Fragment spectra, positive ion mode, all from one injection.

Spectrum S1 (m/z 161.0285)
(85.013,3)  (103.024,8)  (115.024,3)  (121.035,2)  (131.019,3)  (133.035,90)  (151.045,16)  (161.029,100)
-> Probably not a sample metabolite as such: magnesium adduct ion, MgC4H9O5+. tR 31 s.

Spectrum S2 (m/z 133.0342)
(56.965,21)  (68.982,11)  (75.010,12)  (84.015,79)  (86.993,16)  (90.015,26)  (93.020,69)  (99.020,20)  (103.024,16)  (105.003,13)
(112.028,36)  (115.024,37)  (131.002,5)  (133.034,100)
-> Probably not a sample metabolite as such: magnesium adduct ion, MgC3H9O4+. tR 32 s.

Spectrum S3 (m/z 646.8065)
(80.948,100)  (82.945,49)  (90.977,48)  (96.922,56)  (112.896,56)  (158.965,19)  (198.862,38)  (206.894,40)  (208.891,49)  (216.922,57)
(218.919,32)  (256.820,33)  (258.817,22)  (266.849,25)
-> Reads as inorganic or metal-containing ion. tR 35 s.

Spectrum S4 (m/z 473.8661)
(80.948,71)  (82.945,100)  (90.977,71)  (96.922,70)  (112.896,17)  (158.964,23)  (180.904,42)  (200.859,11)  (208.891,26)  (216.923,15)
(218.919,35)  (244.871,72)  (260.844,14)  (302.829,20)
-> Reads as inorganic or metal-containing ion. tR 36 s.

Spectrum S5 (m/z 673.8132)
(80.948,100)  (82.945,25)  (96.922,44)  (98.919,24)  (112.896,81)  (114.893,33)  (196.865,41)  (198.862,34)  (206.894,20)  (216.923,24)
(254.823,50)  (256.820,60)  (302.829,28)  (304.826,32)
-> Reads as inorganic or metal-containing ion. tR 36 s.

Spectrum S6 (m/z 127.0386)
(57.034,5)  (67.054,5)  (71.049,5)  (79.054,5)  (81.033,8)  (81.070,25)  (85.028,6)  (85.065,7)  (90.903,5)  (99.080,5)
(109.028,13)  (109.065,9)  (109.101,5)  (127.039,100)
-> Composition C6H7O3+; not identified further. tR 38 s.

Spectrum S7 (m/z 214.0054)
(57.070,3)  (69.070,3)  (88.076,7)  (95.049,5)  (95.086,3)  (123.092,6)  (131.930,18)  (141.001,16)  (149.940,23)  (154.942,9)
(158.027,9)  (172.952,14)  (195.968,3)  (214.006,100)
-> Not annotated. tR 39 s.

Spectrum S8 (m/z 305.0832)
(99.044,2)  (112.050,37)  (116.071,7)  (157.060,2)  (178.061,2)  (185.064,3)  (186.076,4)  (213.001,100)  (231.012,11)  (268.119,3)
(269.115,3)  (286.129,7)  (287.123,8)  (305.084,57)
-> Fragments with one fitting formula: 112.050 C4H6N3O+. tR 41 s.

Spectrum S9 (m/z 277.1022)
(70.065,25)[C4H8N+]  (84.044,55)[C4H6NO+]  (84.081,30)[C5H10N+]  (116.071,23)[C5H10NO2+]  (130.050,39)[C5H8NO3+]  (148.060,21)[C5H10NO4+]  (161.092,100)[C6H13N2O3+]  (231.097,20)[C9H15N2O5+ (CH2O2 lost)]  (235.169,42)  (241.082,24)[C10H13N2O5+ (2 H2O lost)]
(258.098,40)  (258.135,39)  (259.093,67)[C10H15N2O6+ (H2O lost)]  (259.130,42)
-> C10H17N2O7+; most likely C10H16N2O7 as [M+H]+. No structure assigned. tR 41 s.

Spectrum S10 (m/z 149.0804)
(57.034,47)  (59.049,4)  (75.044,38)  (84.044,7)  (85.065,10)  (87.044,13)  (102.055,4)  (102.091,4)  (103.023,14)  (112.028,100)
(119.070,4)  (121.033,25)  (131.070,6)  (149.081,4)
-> Composition C6H13O4+; not identified further. Some main peaks are unassigned, so the spectrum may be mixed. tR 41 s.

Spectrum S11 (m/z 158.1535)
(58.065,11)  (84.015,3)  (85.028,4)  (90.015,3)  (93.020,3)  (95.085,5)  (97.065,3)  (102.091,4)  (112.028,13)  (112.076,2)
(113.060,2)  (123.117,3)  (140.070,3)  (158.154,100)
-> Ion formula probably C9H20NO+. tR 44 s.

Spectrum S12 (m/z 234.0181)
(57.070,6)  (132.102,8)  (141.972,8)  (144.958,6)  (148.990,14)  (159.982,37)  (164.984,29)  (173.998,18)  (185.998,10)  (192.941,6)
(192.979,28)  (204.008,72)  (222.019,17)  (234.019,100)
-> Probably not a sample metabolite as such: iron adduct ion, FeC7H14O5+. tR 47 s.

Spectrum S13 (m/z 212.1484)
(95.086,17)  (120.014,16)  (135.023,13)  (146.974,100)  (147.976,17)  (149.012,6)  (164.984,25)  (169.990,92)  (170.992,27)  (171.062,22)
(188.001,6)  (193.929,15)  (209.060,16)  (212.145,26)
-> Ion formula probably C8H22NO5+. Another ion of the same compound would help confirm this. Some main peaks are unassigned, so the spectrum may be mixed. tR 48 s.

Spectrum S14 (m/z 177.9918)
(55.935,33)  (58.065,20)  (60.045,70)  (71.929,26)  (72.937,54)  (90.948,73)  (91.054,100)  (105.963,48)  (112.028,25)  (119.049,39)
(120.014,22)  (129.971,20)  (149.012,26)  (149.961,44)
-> Reads as inorganic or metal-containing ion. tR 51 s.

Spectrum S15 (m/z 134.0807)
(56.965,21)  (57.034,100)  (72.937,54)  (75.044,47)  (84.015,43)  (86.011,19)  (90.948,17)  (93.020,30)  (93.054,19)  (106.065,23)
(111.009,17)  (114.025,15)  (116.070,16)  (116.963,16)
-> Composition C5H12NO3+; not identified further. Some main peaks are unassigned, so the spectrum may be mixed. tR 55 s.

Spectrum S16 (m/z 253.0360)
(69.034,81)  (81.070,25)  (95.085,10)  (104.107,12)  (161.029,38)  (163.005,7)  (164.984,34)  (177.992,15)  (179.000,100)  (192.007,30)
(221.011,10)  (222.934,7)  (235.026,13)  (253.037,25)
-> Losses from the precursor: H2O to 235.026, CH4O to 221.011. Fragments with one fitting formula: 95.085 C7H11+, 81.070 C6H9+, 69.034 C4H5O+. tR 63 s.

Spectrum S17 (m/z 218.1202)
(81.000,82)[CH5O2S+]  (93.070,20)[C7H9+]  (116.071,9)[C5H10NO2+]  (121.101,12)[C9H13+ (CH7NO2S lost)]  (128.070,8)[C6H10NO2+ (C4H10S lost)]  (131.002,18)  (138.128,50)[C9H16N+ (CH4O2S lost)]  (149.012,49)  (167.022,11)  (172.079,14)[C8H14NOS+ (C2H6O lost)]
(176.040,10)  (177.007,37)  (195.017,8)  (218.121,100)[C10H20NO2S+ (precursor)]
-> Ion formula probably C10H20NO2S+. tR 86 s.
Chance of each structure for C10H19NO2S [M+H]+: 9-methylsulfonylnonanenitrile, CS(=O)(=O)CCCCCCCCC#N, p=0.44; not listed, p=0.56

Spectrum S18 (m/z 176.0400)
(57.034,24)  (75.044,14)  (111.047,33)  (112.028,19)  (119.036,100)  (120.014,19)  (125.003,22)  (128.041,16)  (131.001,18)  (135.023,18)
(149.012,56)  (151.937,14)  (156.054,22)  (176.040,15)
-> Unassigned. tR 86 s.

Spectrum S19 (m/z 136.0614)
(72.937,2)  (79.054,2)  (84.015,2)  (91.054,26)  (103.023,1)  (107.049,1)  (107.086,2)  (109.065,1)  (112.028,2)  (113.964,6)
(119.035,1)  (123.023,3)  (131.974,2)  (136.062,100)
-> Ion formula probably C5H6N5+. tR 101 s.

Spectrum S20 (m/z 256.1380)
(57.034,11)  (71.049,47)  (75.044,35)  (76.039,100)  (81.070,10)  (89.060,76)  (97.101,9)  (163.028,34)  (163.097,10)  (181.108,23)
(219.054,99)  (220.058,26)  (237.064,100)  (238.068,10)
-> Ion formula probably C9H22NO7+. tR 114 s.

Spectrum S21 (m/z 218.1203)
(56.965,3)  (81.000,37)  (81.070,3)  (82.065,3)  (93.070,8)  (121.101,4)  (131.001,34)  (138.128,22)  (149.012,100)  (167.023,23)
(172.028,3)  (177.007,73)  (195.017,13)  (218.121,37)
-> Ion formula probably C10H20NO2S+. Some main peaks are unassigned, so the spectrum may be mixed. tR 120 s.

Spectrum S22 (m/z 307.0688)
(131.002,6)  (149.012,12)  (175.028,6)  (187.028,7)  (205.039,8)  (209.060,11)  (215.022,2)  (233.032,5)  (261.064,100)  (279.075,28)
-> Reads as metal adduct ion. tR 132 s.

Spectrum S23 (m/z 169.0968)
(88.968,1)  (107.960,1)  (113.963,1)  (120.081,2)  (121.076,2)[C7H9N2+ (CH4O2 lost)]  (122.087,1)  (128.951,4)  (133.076,18)[C8H9N2+ (2 H2O lost)]  (139.086,3)[C7H11N2O+ (CH2O lost)]  (146.961,2)
(146.974,6)  (151.087,39)[C8H11N2O+ (H2O lost)]  (164.984,2)  (169.097,100)[C8H13N2O2+ (precursor)]
-> C8H13N2O2+; most likely C8H12N2O2 as [M+H]+. No structure assigned. tR 135 s.
Chance of each structure for C8H12N2O2 [M+H]+: 2-[5-(2-hydroxyethyl)pyrazin-2-yl]ethanol, OCCc1cnc(CCO)cn1, p=0.23; 2-[3-(2-hydroxyethyl)pyrazin-2-yl]ethanol, OCCc1nccnc1CCO, p=0.19; not listed, p=0.58

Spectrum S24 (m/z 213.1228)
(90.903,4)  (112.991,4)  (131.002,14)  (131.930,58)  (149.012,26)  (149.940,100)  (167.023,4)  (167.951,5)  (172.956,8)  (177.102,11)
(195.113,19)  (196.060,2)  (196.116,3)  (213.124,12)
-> Ion formula probably C10H17N2O3+. Another ion of the same compound would help confirm this. Some main peaks are unassigned, so the spectrum may be mixed. tR 137 s.

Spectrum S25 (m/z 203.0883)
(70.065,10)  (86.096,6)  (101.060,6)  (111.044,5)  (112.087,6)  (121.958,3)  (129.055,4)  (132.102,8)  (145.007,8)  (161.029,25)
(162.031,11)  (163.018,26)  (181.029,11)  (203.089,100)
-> Fragments with one fitting formula: 129.055 C6H9O3+, 112.087 C5H10N3+, 70.065 C4H8N+. tR 139 s.

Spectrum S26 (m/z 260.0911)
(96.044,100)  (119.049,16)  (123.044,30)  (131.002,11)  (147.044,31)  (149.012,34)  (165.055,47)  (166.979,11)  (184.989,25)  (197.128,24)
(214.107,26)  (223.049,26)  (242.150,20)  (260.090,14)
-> Fragments with one fitting formula: 123.044 C7H7O2+, 96.044 C5H6NO+. tR 139 s.

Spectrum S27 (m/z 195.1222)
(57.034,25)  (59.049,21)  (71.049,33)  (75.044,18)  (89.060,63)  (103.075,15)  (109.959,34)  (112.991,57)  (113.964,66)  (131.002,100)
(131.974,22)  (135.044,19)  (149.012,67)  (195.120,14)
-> Ion formula probably C8H19O5+. Some main peaks are unassigned, so the spectrum may be mixed. tR 140 s.

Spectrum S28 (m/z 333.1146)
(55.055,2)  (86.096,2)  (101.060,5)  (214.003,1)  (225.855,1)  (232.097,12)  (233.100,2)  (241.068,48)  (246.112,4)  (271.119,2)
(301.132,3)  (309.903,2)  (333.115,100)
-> Fragments with one fitting formula: 101.060 C5H9O2+. Candidate ion formulas, none certain: C18H21O4S+ 0.38; C12H22NaO9+ 0.17. tR 140 s.

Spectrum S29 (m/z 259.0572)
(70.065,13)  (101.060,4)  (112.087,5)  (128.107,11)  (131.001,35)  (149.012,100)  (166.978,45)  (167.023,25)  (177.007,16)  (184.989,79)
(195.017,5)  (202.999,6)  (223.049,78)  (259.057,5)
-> Fragments with one fitting formula: 70.065 C4H8N+. tR 141 s.

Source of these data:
Organism: Ceratotherium simum
Mass spectrometer: Q Exactive
Preparation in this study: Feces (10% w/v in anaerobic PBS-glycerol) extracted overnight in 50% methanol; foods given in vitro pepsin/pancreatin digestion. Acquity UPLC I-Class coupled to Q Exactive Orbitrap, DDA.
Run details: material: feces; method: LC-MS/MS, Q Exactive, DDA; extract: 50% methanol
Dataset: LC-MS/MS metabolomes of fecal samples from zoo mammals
